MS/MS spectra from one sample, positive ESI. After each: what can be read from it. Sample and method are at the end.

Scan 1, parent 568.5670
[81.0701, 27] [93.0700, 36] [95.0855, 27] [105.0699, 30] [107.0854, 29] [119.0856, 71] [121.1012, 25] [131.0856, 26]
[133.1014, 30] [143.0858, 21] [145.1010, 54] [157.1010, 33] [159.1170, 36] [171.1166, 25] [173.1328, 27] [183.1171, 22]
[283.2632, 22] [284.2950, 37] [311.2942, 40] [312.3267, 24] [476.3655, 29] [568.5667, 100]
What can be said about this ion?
Best ion formula, uncertain: C36H74NO3+. A better scan would help confirm this. (p = 0.87). tR 839 s.
Peak assignments: 568.5667 = precursor; 312.3267 = C20H42NO+; 311.2942 = C20H39O2+; 284.2950 = C18H38NO+; 283.2632 = C18H35O2+; 173.1328 = C13H17+; 159.1170 = C12H15+; 145.1010 = C11H13+; 131.0856 = C10H11+; 119.0856 = C9H11+; 107.0854 = C8H11+; 105.0699 = C8H9+; 95.0855 = C7H11+; 93.0700 = C7H9+; 81.0701 = C6H9+

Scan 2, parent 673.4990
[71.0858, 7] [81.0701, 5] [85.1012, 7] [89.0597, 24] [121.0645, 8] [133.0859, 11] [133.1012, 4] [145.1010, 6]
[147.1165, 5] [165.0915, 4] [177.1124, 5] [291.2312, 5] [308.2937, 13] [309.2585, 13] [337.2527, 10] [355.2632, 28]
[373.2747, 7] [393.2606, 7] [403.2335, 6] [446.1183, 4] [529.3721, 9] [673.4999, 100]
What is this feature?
Low-mass fragments fit 165.0915 C10H13O2+, 147.1165 C11H15+, 145.1010 C11H13+, 121.0645 C8H9O+, 89.0597 C4H9O2+, 85.1012 C6H13+, 81.0701 C6H9+, 71.0858 C5H11+. Often a marker: 89.0597 (polyethylene glycol unit); isomers are possible. Tentative formulas, best first: C36H69N2O9+ (score 0.12, explains 96%). tR 848 s.

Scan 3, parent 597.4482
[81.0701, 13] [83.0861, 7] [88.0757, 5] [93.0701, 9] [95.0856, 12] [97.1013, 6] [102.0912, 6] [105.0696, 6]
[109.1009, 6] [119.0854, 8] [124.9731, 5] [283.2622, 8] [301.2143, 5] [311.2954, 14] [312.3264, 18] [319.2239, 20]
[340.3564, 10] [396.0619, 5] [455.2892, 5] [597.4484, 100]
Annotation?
Best ion formula, uncertain: C36H62NaO5+. Another ion of the same compound would help confirm this. (p = 0.67). tR 836 s.
Peak assignments: 597.4484 = precursor; 319.2239 = C18H32NaO3+; 311.2954 = C20H39O2+; 301.2143 = C18H30NaO2+; 283.2622 = C18H35O2+; 119.0854 = C9H11+; 109.1009 = C8H13+; 105.0696 = C8H9+; 97.1013 = C7H13+; 95.0856 = C7H11+; 93.0701 = C7H9+; 83.0861 = C6H11+; 81.0701 = C6H9+

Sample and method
The study covers: Homo sapiens, Solanum lycopersicum
Instrument: Q Exactive
Study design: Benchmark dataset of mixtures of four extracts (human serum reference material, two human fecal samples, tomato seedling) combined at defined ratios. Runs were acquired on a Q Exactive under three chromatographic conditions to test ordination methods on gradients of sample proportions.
Extract: 70/30 methanol/water, SPE
Material: human fecal extract
Method: C18 chromatography, positive mode, Q Exactive
Group: mixture percent fecal 1_fecal 2_tomato_serum: 100_0_0_0
Study: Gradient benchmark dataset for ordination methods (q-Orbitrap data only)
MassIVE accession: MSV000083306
